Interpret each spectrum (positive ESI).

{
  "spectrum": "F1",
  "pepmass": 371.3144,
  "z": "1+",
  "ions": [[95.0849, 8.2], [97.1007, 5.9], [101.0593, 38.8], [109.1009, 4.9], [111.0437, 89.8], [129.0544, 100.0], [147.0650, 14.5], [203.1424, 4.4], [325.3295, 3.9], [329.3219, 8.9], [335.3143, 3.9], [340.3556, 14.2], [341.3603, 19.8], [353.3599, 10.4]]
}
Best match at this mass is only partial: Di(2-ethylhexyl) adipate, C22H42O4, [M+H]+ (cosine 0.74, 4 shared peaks). No formula scored well. Low-mass fragments fit 147.0650 C6H11O4+, 129.0544 C6H9O3+, 111.0437 C6H7O2+, 101.0593 C5H9O2+, 97.1007 C7H13+, 95.0849 C7H11+. Eluted at 31.7 min.

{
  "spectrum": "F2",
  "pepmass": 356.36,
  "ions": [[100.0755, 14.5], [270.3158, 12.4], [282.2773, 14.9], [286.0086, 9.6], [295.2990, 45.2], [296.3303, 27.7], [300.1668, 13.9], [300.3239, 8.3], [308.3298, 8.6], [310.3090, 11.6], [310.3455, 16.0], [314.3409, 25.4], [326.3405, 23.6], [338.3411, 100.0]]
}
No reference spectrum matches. No formula scored well. Low-mass fragments fit 100.0755 C5H10NO+. Eluted at 31.8 min.

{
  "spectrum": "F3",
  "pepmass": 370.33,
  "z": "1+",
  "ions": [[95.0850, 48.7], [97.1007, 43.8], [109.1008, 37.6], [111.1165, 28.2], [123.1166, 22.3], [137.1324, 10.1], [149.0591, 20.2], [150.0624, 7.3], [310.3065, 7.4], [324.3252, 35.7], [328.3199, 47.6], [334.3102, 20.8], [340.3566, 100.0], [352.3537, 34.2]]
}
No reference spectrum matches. No formula scored well. Low-mass fragments fit 137.1324 C10H17+, 123.1166 C9H15+, 111.1165 C8H15+, 109.1008 C8H13+, 97.1007 C7H13+, 95.0850 C7H11+. Eluted at 31.9 min.

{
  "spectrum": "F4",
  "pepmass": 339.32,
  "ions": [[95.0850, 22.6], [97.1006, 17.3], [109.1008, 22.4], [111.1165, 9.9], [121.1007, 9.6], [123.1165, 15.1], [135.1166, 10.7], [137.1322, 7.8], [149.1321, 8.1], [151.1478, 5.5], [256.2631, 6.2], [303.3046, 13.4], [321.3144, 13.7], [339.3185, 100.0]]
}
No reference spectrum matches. No formula scored well. Low-mass fragments fit 137.1322 C10H17+, 135.1166 C10H15+, 123.1165 C9H15+, 121.1007 C9H13+, 111.1165 C8H15+, 109.1008 C8H13+, 97.1006 C7H13+, 95.0850 C7H11+. Eluted at 32.0 min.

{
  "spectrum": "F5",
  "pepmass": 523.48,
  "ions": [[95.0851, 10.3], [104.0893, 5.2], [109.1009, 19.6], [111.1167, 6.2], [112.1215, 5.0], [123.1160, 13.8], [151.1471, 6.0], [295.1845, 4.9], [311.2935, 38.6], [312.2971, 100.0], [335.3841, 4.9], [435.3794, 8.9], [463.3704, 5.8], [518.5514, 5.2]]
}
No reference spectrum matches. No formula scored well. Low-mass fragments fit 151.1471 C11H19+, 123.1160 C9H15+, 111.1167 C8H15+, 109.1009 C8H13+, 95.0851 C7H11+. Eluted at 32.1 min.

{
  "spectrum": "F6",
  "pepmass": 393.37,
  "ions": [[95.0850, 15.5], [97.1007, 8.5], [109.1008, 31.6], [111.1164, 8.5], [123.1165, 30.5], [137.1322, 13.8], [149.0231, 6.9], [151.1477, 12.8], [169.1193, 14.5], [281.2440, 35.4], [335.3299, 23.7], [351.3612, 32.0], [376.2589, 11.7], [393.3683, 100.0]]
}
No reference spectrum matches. No formula scored well. Low-mass fragments fit 151.1477 C11H19+, 137.1322 C10H17+, 123.1165 C9H15+, 111.1164 C8H15+, 109.1008 C8H13+, 97.1007 C7H13+, 95.0850 C7H11+. Eluted at 32.1 min.

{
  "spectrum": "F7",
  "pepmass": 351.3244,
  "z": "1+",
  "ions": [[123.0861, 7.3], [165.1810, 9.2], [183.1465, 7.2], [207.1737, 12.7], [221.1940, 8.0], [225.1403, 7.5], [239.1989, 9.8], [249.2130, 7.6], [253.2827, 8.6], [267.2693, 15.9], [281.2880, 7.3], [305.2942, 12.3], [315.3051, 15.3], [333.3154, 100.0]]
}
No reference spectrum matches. No formula scored well. Eluted at 32.3 min.

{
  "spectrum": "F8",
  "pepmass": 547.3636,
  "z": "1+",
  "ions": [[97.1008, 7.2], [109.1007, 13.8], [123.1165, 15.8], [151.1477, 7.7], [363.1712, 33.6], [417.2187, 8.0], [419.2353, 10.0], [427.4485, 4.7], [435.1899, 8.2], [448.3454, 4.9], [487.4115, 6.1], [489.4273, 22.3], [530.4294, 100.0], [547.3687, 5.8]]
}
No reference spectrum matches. No formula scored well. Low-mass fragments fit 151.1477 C11H19+, 123.1165 C9H15+, 109.1007 C8H13+, 97.1008 C7H13+. Eluted at 32.4 min.

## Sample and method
Source: Homo sapiens
MS platform: LTQ Orbitrap Velos
Method: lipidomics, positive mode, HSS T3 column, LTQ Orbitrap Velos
Extract: MPLEx chloroform phase (lipids)
Treatment: icMERS-CoV infection
Time: 0 h
Material: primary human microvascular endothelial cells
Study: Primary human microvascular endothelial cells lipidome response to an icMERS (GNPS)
